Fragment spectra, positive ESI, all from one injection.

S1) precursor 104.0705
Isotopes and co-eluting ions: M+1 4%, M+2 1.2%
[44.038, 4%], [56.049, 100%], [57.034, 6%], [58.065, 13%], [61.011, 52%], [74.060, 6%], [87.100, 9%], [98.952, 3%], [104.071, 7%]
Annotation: C4H10NO2+; most likely C4H9NO2 as [M+H]+. No structure assigned. Confidence 0.86. tR 1014 s. Energy setting: 50.
Possible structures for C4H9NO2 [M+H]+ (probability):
(3-aminooxetan-3-yl)methanol, NC1(CO)COC1: 0.11
none of these: 0.89

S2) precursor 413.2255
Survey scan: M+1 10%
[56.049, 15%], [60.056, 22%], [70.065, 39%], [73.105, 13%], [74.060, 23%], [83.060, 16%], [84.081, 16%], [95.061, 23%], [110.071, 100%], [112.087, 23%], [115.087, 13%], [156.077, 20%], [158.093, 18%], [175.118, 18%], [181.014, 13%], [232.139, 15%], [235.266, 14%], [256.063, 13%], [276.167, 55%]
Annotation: [M+H]+ of C16H28N8O5; a weak lead is CC(O)C(N)C(=O)NC(CCCN=C(N)N)C(=O)NC(Cc1cnc[nH]1)C(=O)O or something close to it. Likely class: Polypeptides. Confidence 0.53. tR 1013 s. Energy setting: 50.
Possible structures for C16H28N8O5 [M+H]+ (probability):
CC(O)C(N)C(=O)NC(CCCN=C(N)N)C(=O)NC(Cc1cnc[nH]1)C(=O)O: 0.53
none of these: 0.47

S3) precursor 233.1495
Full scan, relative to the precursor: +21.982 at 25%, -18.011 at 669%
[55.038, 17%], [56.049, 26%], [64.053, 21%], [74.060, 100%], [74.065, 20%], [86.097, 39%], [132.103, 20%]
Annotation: C10H21N2O4+; most likely C10H20N2O4 as [M+H]+. No structure assigned. Likely class: Carboxylic acids and derivatives. Confidence 0.95. tR 1013 s. Energy setting: 50.
Possible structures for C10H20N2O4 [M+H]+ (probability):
Threonylleucine, CC(C)CC(NC(=O)C(N)C(C)O)C(=O)O: 0.30
Thr-Ile, CCC(C)C(NC(=O)C(N)C(C)O)C(=O)O: 0.10
none of these: 0.60

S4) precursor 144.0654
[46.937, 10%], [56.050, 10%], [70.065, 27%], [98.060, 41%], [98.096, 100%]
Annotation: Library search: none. No confident formula. Neutral losses: CH2O2 to 98.060. Small ions: 98.060 C5H8NO+, 70.065 C4H8N+, 56.050 C3H6N+. The spectrum may be mixed. tR 1013 s. Energy setting: 50.

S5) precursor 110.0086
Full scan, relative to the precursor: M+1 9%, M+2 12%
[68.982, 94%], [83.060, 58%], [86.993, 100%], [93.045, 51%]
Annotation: Probably not a sample metabolite as such: magnesium adduct ion, MgC3H4NO2+. Confidence 0.68. tR 1014 s. Energy setting: 50.

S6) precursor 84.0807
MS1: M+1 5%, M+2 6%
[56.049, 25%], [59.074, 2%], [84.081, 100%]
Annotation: C5H10N+; most likely C5H9N as [M+H]+. No structure assigned. Confidence 0.75. tR 1014 s. Energy setting: 50.
Possible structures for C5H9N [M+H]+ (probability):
Pentanenitrile, CCCCC#N: 0.05
2-Methylbutyronitrile, CCC(C)C#N: 0.05
none of these: 0.90

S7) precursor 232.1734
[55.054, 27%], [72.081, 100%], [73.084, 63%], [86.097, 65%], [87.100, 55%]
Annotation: [M+H]+ of C11H22N2O3; a weak lead is ValylIsoleucine, CCC(C)C(NC(=O)C(N)C(C)C)C(=O)O or something close to it. Likely class: Carboxylic acids and derivatives. The selected precursor is its M+1 isotope peak. Confidence 0.51. tR 1013 s. Energy setting: 50.

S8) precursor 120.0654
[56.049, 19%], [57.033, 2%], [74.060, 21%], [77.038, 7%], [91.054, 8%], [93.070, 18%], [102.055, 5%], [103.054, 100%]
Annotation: Composition C4H10NO3+; not identified further. The spectrum may be mixed. tR 1014 s. Energy setting: 50.

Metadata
Source: Escherichia coli
MS platform: Thermo Orbitrap Exploris 240
Time: 4 h
Strain: clinical isolate
Dose: 4x MIC
Material: culture supernatant
Data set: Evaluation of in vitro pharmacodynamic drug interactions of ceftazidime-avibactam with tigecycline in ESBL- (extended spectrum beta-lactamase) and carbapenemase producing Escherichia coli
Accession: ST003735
